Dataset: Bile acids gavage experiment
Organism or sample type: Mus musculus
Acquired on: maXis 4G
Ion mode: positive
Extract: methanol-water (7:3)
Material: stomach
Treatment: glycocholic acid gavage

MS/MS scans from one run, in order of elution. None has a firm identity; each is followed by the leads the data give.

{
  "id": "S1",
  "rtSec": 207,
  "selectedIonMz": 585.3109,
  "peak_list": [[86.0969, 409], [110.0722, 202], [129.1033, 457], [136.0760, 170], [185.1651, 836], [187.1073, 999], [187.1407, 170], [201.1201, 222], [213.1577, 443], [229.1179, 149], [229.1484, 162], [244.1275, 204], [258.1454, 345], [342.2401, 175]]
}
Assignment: Low-mass fragments fit 136.0760 C8H10NO+, 86.0969 C5H12N+. Often a marker: 136.0760 (tyrosine immonium), 86.0969 (leucine or isoleucine immonium); isomers are possible.

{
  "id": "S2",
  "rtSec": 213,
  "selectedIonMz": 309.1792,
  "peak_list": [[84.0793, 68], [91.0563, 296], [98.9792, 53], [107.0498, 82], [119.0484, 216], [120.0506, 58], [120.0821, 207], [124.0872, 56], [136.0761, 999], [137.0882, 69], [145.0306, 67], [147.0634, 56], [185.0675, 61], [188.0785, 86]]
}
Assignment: C16H25N2O4+; most likely C16H24N2O4 as [M+H]+. No structure assigned. Confidence 0.84.
Assigned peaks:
  136.0761 = C8H10NO+
  119.0484 = C8H7O+
  107.0498 = C7H7O+

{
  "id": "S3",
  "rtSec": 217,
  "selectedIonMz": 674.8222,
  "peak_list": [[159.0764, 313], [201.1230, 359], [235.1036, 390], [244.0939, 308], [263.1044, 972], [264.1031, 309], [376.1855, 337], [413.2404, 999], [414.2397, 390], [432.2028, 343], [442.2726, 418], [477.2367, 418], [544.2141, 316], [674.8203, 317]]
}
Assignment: Low-mass fragments fit 159.0764 C6H11N2O3+.

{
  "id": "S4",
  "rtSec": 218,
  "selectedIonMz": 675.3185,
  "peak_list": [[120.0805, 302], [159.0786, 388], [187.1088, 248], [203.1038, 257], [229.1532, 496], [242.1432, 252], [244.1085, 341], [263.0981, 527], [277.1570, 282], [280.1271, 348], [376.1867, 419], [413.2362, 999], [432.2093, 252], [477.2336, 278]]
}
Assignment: Low-mass fragments fit 120.0805 C8H10N+. Often a marker: 120.0805 (phenylalanine immonium); isomers are possible.

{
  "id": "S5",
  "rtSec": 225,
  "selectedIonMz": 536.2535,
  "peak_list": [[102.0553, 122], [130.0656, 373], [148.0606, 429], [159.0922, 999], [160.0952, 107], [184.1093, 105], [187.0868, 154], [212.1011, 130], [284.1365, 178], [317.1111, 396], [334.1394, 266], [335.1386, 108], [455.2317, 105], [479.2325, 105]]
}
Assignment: Low-mass fragments fit 130.0656 C9H8N+, 102.0553 C4H8NO2+. Often a marker: 130.0656 (indole methylene); isomers are possible.

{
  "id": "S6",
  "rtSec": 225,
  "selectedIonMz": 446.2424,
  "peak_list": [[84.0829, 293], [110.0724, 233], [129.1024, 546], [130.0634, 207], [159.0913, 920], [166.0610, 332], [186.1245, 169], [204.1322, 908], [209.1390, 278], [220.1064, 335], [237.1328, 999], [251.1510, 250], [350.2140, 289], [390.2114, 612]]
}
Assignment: Low-mass fragments fit 159.0913 C10H11N2+. Often a marker: 159.0913 (tryptophan immonium); isomers are possible.

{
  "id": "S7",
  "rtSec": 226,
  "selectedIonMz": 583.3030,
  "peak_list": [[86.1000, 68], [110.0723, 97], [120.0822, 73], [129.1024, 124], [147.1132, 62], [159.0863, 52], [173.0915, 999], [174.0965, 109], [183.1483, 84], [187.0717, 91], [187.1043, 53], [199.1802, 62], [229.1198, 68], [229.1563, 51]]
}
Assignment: Low-mass fragments fit 173.0915 C7H13N2O3+, 129.1024 C6H13N2O+.

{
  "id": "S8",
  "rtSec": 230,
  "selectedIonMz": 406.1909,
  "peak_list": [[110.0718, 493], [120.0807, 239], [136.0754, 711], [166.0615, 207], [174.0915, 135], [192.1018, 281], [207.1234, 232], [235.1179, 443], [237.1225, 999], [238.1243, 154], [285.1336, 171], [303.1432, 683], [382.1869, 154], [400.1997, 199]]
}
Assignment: Low-mass fragments fit 120.0807 C8H10N+. Often a marker: 120.0807 (phenylalanine immonium); isomers are possible.

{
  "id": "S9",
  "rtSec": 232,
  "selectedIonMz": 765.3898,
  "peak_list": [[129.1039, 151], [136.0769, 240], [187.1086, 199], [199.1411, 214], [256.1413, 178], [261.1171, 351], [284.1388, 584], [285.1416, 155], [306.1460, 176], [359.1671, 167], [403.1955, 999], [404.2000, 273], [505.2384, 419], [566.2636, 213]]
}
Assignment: No annotation.

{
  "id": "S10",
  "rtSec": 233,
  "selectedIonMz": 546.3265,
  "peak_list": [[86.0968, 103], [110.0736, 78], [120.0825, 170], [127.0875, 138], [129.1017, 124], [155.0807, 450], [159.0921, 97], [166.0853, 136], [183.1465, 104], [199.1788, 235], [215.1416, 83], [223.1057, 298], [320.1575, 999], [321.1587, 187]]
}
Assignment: Low-mass fragments fit 159.0921 C10H11N2+, 127.0875 C6H11N2O+, 86.0968 C5H12N+.

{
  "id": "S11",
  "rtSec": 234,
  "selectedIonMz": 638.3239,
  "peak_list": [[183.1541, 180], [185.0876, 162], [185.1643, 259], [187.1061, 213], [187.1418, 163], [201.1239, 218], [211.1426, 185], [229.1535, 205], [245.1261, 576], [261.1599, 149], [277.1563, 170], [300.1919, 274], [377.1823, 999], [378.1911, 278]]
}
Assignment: Not annotated.

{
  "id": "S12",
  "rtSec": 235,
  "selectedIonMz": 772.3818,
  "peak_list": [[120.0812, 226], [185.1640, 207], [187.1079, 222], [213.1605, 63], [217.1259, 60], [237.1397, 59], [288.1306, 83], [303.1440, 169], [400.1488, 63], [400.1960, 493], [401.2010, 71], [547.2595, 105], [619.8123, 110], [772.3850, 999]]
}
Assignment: Low-mass fragments fit 120.0812 C8H10N+. Often a marker: 120.0812 (phenylalanine immonium); isomers are possible.

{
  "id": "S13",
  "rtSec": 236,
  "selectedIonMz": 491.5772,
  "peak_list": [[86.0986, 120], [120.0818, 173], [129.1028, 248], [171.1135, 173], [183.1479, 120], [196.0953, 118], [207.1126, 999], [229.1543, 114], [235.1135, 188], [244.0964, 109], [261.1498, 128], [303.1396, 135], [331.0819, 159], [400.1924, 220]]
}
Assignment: Low-mass fragments fit 129.1028 C6H13N2O+, 120.0818 C8H10N+. Often a marker: 120.0818 (phenylalanine immonium); isomers are possible.

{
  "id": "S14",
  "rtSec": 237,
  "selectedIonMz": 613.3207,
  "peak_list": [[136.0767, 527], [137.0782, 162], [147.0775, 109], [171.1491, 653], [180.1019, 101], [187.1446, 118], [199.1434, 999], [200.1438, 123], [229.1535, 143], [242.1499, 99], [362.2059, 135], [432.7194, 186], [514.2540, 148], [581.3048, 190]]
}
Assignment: Low-mass fragments fit 136.0767 C8H10NO+. Often a marker: 136.0767 (tyrosine immonium); isomers are possible.

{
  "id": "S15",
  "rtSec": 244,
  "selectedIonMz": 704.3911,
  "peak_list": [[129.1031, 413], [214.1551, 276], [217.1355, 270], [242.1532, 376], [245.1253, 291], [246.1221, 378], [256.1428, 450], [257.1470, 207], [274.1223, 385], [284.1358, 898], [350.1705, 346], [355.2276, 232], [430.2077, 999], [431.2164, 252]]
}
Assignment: Low-mass fragments fit 129.1031 C6H13N2O+.

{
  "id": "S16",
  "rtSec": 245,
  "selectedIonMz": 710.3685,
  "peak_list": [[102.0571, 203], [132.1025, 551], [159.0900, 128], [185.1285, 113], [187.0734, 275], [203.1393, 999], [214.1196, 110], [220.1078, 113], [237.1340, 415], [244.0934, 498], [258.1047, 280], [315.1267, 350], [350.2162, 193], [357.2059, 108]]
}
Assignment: Low-mass fragments fit 132.1025 C6H14NO2+.

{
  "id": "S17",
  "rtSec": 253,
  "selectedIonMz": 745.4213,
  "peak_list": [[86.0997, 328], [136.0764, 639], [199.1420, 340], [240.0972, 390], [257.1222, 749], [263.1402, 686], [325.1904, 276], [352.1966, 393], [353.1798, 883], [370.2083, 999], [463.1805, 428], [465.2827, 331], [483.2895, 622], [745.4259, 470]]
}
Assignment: Low-mass fragments fit 136.0764 C8H10NO+. Often a marker: 136.0764 (tyrosine immonium); isomers are possible.

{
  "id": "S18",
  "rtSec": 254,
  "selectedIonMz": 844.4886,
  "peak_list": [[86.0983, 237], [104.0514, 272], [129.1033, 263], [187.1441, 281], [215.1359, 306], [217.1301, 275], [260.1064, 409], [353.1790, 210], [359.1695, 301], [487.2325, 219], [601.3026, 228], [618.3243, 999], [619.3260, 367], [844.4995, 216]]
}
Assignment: Low-mass fragments fit 129.1033 C6H13N2O+.

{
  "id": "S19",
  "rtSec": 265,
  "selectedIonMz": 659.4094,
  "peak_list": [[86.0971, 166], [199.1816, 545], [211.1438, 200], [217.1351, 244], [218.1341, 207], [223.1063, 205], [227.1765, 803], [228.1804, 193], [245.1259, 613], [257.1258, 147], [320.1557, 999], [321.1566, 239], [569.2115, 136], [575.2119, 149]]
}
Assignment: Best ion formula, uncertain: C34H55N6O7+. Confidence 0.62.
Assigned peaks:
  320.1557 = C11H22N5O6+
  227.1765 = C12H23N2O2+
  211.1438 = C11H19N2O2+
  199.1816 = C11H23N2O+
  86.0971 = C5H12N+
Possible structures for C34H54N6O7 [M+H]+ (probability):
  CCC(C)C(N)C(=O)NC(CC(C)C)C(=O)NC(C(=O)N1CCCC1C(=O)NC(Cc1ccccc1)C(=O)NCC(=O)O)C(C)CC (in silico): 0.12
  not listed: 0.88

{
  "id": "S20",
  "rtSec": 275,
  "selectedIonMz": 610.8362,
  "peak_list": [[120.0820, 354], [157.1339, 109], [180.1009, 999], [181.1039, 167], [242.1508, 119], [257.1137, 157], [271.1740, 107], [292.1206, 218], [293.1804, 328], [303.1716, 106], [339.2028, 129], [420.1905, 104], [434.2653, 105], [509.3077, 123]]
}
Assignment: Low-mass fragments fit 157.1339 C8H17N2O+.

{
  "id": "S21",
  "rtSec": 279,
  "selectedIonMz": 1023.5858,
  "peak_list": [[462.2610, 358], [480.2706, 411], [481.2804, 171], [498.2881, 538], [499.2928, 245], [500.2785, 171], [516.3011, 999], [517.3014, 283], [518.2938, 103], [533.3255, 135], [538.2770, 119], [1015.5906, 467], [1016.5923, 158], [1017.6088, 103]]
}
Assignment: Best ion formula, uncertain: C52H90N2NaO12S2+. What was isolated is the M+2 isotope of that ion. Confidence 0.65.

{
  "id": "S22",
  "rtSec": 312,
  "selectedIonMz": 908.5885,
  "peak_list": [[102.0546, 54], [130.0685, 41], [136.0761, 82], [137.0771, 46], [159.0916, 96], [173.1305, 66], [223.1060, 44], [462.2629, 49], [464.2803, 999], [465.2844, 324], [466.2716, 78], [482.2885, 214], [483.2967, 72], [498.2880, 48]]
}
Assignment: Low-mass fragments fit 159.0916 C10H11N2+, 136.0761 C8H10NO+, 102.0546 C4H8NO2+.

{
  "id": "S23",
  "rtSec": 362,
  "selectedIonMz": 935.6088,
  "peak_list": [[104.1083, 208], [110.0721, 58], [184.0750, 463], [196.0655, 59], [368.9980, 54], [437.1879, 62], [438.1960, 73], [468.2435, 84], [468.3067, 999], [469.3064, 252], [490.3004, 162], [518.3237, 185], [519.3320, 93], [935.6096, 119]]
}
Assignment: Tentatively the lipid LPC 14:0 (C22H46NO7P, [2M+H]+). This ion alone may not settle the call. Confidence 0.64.
Assigned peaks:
  935.6096 = C44H93N2O14P2+ precursor
  184.0750 = C12H10NO+

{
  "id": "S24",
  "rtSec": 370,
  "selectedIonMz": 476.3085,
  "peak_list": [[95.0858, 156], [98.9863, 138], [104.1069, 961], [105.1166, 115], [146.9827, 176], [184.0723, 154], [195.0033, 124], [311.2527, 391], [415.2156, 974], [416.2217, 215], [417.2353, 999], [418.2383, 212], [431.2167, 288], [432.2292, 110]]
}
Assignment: Composition C22H48NNaO6P+; not identified further.

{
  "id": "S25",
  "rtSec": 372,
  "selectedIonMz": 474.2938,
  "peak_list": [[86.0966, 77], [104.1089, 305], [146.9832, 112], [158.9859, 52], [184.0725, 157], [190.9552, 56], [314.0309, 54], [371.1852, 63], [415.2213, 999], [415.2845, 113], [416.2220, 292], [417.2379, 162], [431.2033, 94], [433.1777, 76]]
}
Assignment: Probably LPC O-14:1, C22H46NO6P, as [M+Na]+. This scan alone may not settle the call. Confidence 0.76.
Assigned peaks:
  417.2379 = C19H39NaO6P+ (C3H7N lost)
  415.2213 = C19H37NaO6P+ (C3H9N lost)
  86.0966 = C5H12N+

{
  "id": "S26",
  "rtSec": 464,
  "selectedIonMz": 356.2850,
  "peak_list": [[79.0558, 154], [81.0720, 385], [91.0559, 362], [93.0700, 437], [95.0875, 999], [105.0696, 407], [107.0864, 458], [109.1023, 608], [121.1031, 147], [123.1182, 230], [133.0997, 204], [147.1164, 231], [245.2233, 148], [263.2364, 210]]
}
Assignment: Low-mass fragments fit 147.1164 C11H15+, 107.0864 C8H11+, 105.0696 C8H9+, 93.0700 C7H9+.

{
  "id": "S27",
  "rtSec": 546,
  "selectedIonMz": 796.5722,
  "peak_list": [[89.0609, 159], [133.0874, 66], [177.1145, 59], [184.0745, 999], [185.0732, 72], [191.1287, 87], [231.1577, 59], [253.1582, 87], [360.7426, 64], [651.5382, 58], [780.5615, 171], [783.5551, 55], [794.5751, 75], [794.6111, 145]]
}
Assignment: Best ion formula, uncertain: C45H81NO8P+. What was isolated is the M+2 isotope of that ion. Confidence 0.52.

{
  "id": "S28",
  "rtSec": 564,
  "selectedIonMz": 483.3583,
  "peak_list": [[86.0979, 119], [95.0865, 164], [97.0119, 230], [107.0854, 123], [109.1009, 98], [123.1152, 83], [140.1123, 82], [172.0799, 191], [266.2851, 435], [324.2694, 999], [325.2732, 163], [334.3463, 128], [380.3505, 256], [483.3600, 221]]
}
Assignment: C27H51N2O3S+; most likely C27H50N2O3S as [M+H]+. No structure assigned.

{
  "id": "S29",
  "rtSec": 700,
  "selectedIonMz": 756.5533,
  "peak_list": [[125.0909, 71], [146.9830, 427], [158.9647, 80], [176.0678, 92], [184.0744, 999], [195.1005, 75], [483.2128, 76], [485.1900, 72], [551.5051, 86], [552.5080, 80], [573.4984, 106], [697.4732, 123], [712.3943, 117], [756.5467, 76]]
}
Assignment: C42H79NO8P+; most likely C42H78NO8P as [M+H]+. No structure assigned. Confidence 0.76.
Assigned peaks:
  756.5467 = C42H79NO8P+ precursor
  573.4984 = C34H70O4P+
  551.5051 = C35H67O4+
  195.1005 = C11H15O3+
  184.0744 = C5H15NO4P+

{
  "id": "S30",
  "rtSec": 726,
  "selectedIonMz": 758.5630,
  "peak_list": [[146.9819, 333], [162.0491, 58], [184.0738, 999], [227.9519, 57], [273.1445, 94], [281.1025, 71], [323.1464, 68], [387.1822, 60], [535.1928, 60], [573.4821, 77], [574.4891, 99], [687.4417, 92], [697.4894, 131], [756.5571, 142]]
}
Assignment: C42H81NO8P+; most likely C42H80NO8P as [M+H]+. No structure assigned. Confidence 0.74.
Assigned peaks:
  184.0738 = C5H15NO4P+
